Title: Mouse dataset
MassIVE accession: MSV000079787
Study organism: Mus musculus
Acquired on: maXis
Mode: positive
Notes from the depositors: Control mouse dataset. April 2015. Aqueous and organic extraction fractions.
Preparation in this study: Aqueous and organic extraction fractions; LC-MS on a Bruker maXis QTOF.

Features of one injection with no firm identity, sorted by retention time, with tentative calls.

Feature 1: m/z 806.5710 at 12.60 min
93.0647|6%;124.9994|6% C2H6O4P+;131.0872|6%;144.0555|7%;146.9820|11%;182.1194|6%;184.0729|100%;184.1194|6%;185.0845|6%;186.0862|6%;206.0611|6%;279.2218|6%;337.2668|8%;361.2771|14% C26H35N+•;387.2907|7%;389.2908|6%;389.3222|6% C22H45O5+;420.7954|7%;464.3377|6% C27H46NO5+;467.2628|6%;520.8220|6%;528.2379|6%;528.3431|6% C28H51NO6P+;598.3572|6%;603.5460|7%;621.4779|12% C40H63NO4+•;623.5175|10%;625.5306|10%;626.5061|8%;665.5825|6% C45H77O3+;745.5084|6% C44H74O7P+ (C2H7NO lost);749.5044|9% C43H74O8P+ (C3H7N lost);750.5037|12% C42H73NO8P+ (C4H8 lost);800.5137|6%;804.5192|10%;806.5725|8% C46H81NO8P+ precursor
Assignment: Likely the lipid PC 38:6 (C46H80NO8P, [M+H]+). (p = 0.74)

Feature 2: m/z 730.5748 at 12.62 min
75.0105|7%;84.9682|7%;121.1039|7%;124.1142|7%;138.9679|8%;173.1257|8%;184.0724|100%;184.8936|8%;185.0722|19%;204.0860|9%;204.9826|9%;205.1166|9%;261.1630|8% C20H21+;281.2775|8%;293.2925|7%;313.2708|9% C19H37O3+;314.8933|9%;324.1855|7%;339.2904|42%;364.2664|7%;365.3218|8% C27H41+;367.3183|16% C23H43O3+;368.3408|9%;379.1599|7%;392.2908|8%;397.2950|8%;423.0315|8%;465.3059|8%;480.3279|7%;551.5151|7% C39H67O+;570.1360|7%;589.5480|11%;591.5656|8% C39H75O3+;592.5855|7%;663.4106|7%;664.3644|10%
Assignment: Best ion formula, uncertain: C41H81NO7P+. Likely class: Glycerophospholipids. (p = 0.61)

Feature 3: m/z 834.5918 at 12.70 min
109.1059|7%;119.0865|7%;124.9970|11%;133.0978|6%;137.1322|6% C10H17+;158.9875|7%;183.9611|7%;184.0735|100%;185.0784|14%;225.9818|6%;253.0860|7% C16H13O3+;296.2104|8%;314.2684|8% C18H36NO3+;341.3074|6%;344.8548|7%;363.2781|6%;509.0214|6%;573.4910|7%;575.4841|9%;578.5090|6% C36H68NO4+;627.5294|7% C41H71O4+;649.5333|12%;650.5225|8%;650.5778|8%;652.5961|13%;653.5262|6%;684.5573|6%;692.8512|6%;733.9102|6%;774.5814|7%;775.5081|8%;776.5633|12% C46H81O7P+•;778.5370|6% C44H77NO8P+ (C4H8 lost);832.5813|7%;834.5919|9% C48H85NO8P+ precursor;834.5997|7% C48H85NO8P+ precursor
Assignment: C48H85NO8P+; most likely C48H84NO8P as [M+H]+. No structure assigned. Likely class: Glycerophospholipids. This scan alone may not settle the call. (p = 0.75)

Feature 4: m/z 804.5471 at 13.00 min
98.9849|5% H4O4P+;131.0826|5%;143.0920|6%;146.9849|5% C4H4O4P+;156.0227|8%;161.1314|5% C12H17+;165.0058|5%;166.1300|6%;184.0722|100%;233.1674|5%;261.1597|5% C13H26O3P+;270.9729|5%;337.2803|5%;361.2815|11%;385.2957|5%;389.3064|5%;413.3088|5%;417.3485|5%;479.3221|5%;491.2456|5%;504.3534|5%;599.5201|5%;621.4844|13%;640.5334|5%;641.5715|6%;643.3471|5%;661.5948|6%;661.6294|5%;664.5693|5%;745.4761|9% C43H70O8P+ (C3H9N lost);746.4835|14% C43H71O8P+•;747.5054|5%;748.5518|6%;802.5992|6%;802.6817|10%;804.5464|12% C46H79NO8P+ precursor
Assignment: Tentatively the lipid PC 38:7 (C46H78NO8P, [M+H]+). (p = 0.57)

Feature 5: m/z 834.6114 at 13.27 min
117.9597|10%;125.0159|9%;146.9809|15%;184.0339|9%;184.0732|100%;184.1041|9%;184.8745|8%;185.0792|9%;283.0123|9%;284.8117|10%;313.2655|13%;341.3031|9% C21H41O3+;353.2092|9%;361.2770|9%;407.7359|9%;410.7797|9%;447.2914|9%;461.1863|9%;482.1525|9%;508.7072|9%;533.3775|10%;573.4835|10%;577.5225|9%;613.2725|9%;632.5745|8%;649.5100|12%;650.5349|14%;652.5963|14%;653.5926|9%;689.6485|8%;771.5886|8%;773.5165|13%;776.5852|15%;777.6118|9% C47H86O6P+ (H4KN lost);832.5140|10%;832.5690|11%
Assignment: Best ion formula, uncertain: C47H90KNO6P+. This ion alone may not settle the call. (p = 0.58)

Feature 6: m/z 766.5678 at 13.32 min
74.0055|6%;111.1167|7% C8H15+;115.0789|6%;124.9936|8%;143.0824|6%;146.9832|9% C4H4O4P+;164.0050|11%;172.1163|7%;181.0236|7%;184.0722|100%;185.0766|7%;201.1651|7%;280.8969|7%;330.2900|16%;341.3057|11% C21H41O3+;343.2563|6%;361.2741|8% C23H37O3+;369.8049|7%;470.8185|6%;519.3239|6%;544.3127|6%;563.5343|7% C37H71O3+;580.5327|6%;584.9285|6%;586.3156|6%;625.5001|10%;625.5338|8%;626.5128|11%;627.5400|18%;628.5386|8% C37H75NO4P+;630.4641|6%;693.4378|6%;709.4973|9%;710.4908|8%;727.4543|6%;764.5178|6%
Assignment: Best ion formula, uncertain: C44H81NO7P+. (p = 0.57)

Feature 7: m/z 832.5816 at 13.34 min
125.0181|12%;146.9820|8%;164.0058|9%;184.0722|100%;185.0764|18%;185.1290|9%;190.9060|9%;199.0901|9%;200.1587|9%;211.2066|9% C14H27O+;231.1690|10%;239.2265|10%;269.2229|11%;351.9873|9%;361.2671|10%;369.7743|9%;465.2471|9%;475.3638|12%;481.8249|12%;548.0336|9%;574.5732|9%;575.5172|9%;627.5192|9%;649.5095|14%;651.5964|10%;652.5853|9% C40H78NO5+;708.4969|8% C40H71NO7P+;726.3329|8%;773.5061|11% C45H74O8P+ (C3H9N lost);774.5193|18% C45H75O8P+•;774.5758|12% C46H81NO6P+ (C2H2O2 lost);787.5755|10%;830.0502|11%;830.4172|9%;830.5876|10%;832.5789|31% C48H83NO8P+ precursor
Assignment: Likely the lipid PC 40:7 (C48H82NO8P, [M+H]+). (p = 0.74)

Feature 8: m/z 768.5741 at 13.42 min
98.9830|9% H4O4P+;104.1047|6%;107.9718|6%;120.0833|8%;125.0037|6%;128.9541|7%;129.0739|7%;137.1090|11%;145.0989|7%;146.9943|7%;166.0642|9% C12H8N+;173.1415|7%;184.0730|100%;184.1232|6%;184.8910|6%;185.0732|19%;186.0766|6%;191.1786|7% C14H23+;195.0017|12%;204.0833|6%;241.1391|6%;269.8176|7%;285.8119|7%;331.7255|7%;342.2991|8% C20H40NO3+;356.2046|8% C18H30NO6+;395.3222|7%;482.3629|6%;508.6806|6%;565.5692|7%;586.6199|8%;625.4955|6% C37H70O5P+;627.5261|7%;628.5209|7%;752.5586|6%;768.5825|8%
Assignment: Best ion formula, uncertain: C40H83NO10P+. (p = 0.55)

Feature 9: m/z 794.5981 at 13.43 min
108.0814|10% C7H10N+;115.9646|11% C3HO3P+•;120.9660|11%;126.0060|10%;131.0896|11%;141.1679|9%;146.9765|10%;165.1645|12% C12H21+;167.9771|10%;184.0723|100%;185.0791|19% C9H13O4+;186.0809|11%;216.9930|10%;249.2523|12%;265.2702|10%;266.2598|10%;268.2771|13%;318.8933|10%;327.3036|11% C24H39+;330.0927|10%;457.1314|12%;486.6956|10%;507.2184|10%;512.6834|13%;554.3420|11%;605.5553|12% C42H71NO+•;625.3331|11%;650.5143|12% C35H73NO7P+;651.5371|17% C43H71O4+;652.5239|15% C35H75NO7P+;653.5659|15%;655.5387|10% C39H76O5P+;746.4780|11%;753.4761|11%;792.5438|15%;794.6068|14% C46H85NO7P+ precursor
Assignment: Likely the lipid PC O-38:5 (C46H84NO7P, [M+H]+). This scan alone may not settle the call. (p = 0.70)

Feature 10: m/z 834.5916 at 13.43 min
95.0839|8%;109.1059|8%;121.9772|9%;135.1216|10%;155.0102|10% C3H8O5P+;166.9083|10%;168.9561|10%;184.0368|8% C4H11NO5P+;184.0736|100%;185.0805|8% C9H13O4+;208.0028|31%;262.8576|8%;283.0201|24%;286.0037|8%;330.2663|8%;396.8154|9%;409.2488|10%;461.2041|10%;518.2683|11%;526.3279|8% C28H49NO6P+;573.4840|8% C37H65O4+;575.4988|14% C37H67O4+;576.4854|13%;577.5077|11%;649.5135|12%;651.5310|10%;652.5299|9%;653.4476|9% C37H66O7P+;653.5460|11%;711.5205|9%;734.8546|9%;773.4549|8%;774.4920|15%;776.5828|11%;831.6230|9%;834.6014|16% C48H85NO8P+ precursor
Assignment: Tentatively the lipid PC 40:6 (C48H84NO8P, [M+H]+). This scan alone may not settle the call. (p = 0.65)

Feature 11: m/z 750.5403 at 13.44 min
108.8462|10%;109.0990|11%;121.1018|12% C9H13+;129.0601|11%;144.0651|10% C6H10NO3+;159.1156|10% C12H15+;161.1317|15% C12H17+;163.1424|10%;164.1098|10%;171.1100|10%;179.1862|11%;184.0727|100%;184.8801|10%;185.0777|17%;186.0810|10%;187.1504|10%;190.1617|11%;190.9090|10%;205.1822|10%;269.2210|14%;279.2715|14%;284.1991|10%;294.3160|10% C20H40N+;356.2946|11% C24H38NO+;361.2742|34% C23H37O3+;364.2588|10% C18H39NO4P+;385.2764|30% C28H35N+•;390.2760|29%;482.1138|10%;519.3471|10%;607.5052|11%;609.5353|11% C38H74O3P+;613.5575|13% C41H73O3+;622.4647|13%;706.4755|11% C40H69NO7P+ (C3H8 lost);748.6082|11%
Assignment: The ion is C43H77NO7P+. Likely class: Glycerophospholipids. This scan alone may not settle the call. (p = 0.96)

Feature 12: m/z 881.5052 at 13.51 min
160.1188|11%;184.0741|14%;203.0524|11% C6H12NaO6+;203.1801|12% C15H23+;236.1644|11%;265.0141|10%;268.9913|10%;280.8571|10%;283.0176|100% C6H13NaO9P+;284.0067|11%;285.8264|11%;303.9848|11%;305.9808|9%;313.2768|12%;336.8122|9%;367.2950|10%;368.2984|10%;486.2388|11%;496.4731|11%;496.7356|10%;507.6844|12%;543.9230|10%;599.5015|14%;599.9069|10%;600.5233|12%;601.5112|10%;603.5288|15%;605.5840|9% C40H77O3+;621.4685|13%;622.4826|14%;623.4827|9%;685.9798|9%;708.5397|10%;879.4879|9%;879.5746|11%;881.5068|42% C45H79NaO13P+ precursor
Assignment: Tentatively the lipid PI 36:4 (C45H79O13P, [M+Na]+). This scan alone may not settle the call. (p = 0.62)

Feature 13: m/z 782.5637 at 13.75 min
58.0247|8%;104.1026|7%;117.9620|7%;121.1083|9%;140.1458|10%;146.9917|9%;158.9599|7%;183.8063|6%;184.0739|100%;185.1020|7%;247.1530|8% C12H23O5+;247.2407|7%;284.8234|7%;312.3311|7%;326.8931|6%;353.2357|8%;363.2782|10%;369.7745|7%;374.0425|8%;374.2542|8%;376.0544|7%;389.2979|8%;438.3084|8%;456.1445|8%;467.2586|7%;516.6609|8%;560.5112|8%;565.4128|7%;566.9518|8%;577.5156|10%;623.6469|8%;637.5502|7%;643.6109|8%;655.5654|8%;723.5012|8%;782.5660|12% C42H82NNaO8P+ precursor
Assignment: Best ion formula, uncertain: C42H82NNaO8P+. Likely class: Glycerophospholipids. (p = 0.66)

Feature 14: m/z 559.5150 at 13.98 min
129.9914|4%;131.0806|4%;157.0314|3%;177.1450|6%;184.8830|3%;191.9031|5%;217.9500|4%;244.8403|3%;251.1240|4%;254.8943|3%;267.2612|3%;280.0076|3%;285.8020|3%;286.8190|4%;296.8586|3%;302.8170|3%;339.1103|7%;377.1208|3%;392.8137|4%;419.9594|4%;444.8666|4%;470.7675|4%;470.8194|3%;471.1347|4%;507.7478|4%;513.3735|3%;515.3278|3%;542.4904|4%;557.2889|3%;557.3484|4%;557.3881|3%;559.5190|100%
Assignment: The ion is C34H68N2NaO2+. This ion alone may not settle the call.

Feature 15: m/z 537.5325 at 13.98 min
95.0956|10%;97.0953|7%;111.0815|7%;136.1135|8%;137.1418|6%;149.1326|7% C11H17+;172.8615|7%;179.0387|6%;191.1814|7%;209.2044|9%;253.1623|7%;255.9566|6%;258.8399|9%;264.2672|22% C18H34N+;266.2697|7%;270.8849|8%;280.1641|8%;281.2936|19% C18H37N2+;282.2789|100% C18H36NO+;283.2812|22%;284.2830|12%;284.3134|8%;299.3065|27% C18H39N2O+;300.3055|10%;309.0899|6%;311.2139|7%;314.1172|6%;318.8012|8%;322.8686|9%;338.1068|7%;409.7808|7%;466.4593|7% C30H60NO2+ (C4H9N lost);479.4478|7%;520.4911|6%;535.3016|10%;537.5280|12% C34H69N2O2+ precursor
Assignment: Best ion formula, uncertain: C34H69N2O2+. (p = 0.57).
Candidates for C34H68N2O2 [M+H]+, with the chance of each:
  N-[2-(hexadecanoylamino)ethyl]hexadecanamide, CCCCCCCCCCCCCCCC(=O)NCCNC(=O)CCCCCCCCCCCCCCC, p=29%
  something else, p=71%

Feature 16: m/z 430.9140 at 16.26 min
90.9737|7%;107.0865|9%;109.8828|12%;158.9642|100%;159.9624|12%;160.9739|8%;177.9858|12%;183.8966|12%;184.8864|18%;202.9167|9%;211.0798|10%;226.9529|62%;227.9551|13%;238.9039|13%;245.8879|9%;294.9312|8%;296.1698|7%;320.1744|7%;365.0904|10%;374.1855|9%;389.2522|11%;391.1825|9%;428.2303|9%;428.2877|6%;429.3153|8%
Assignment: Reads as inorganic or metal-containing ion. This scan alone may not settle the call. (p = 0.66)
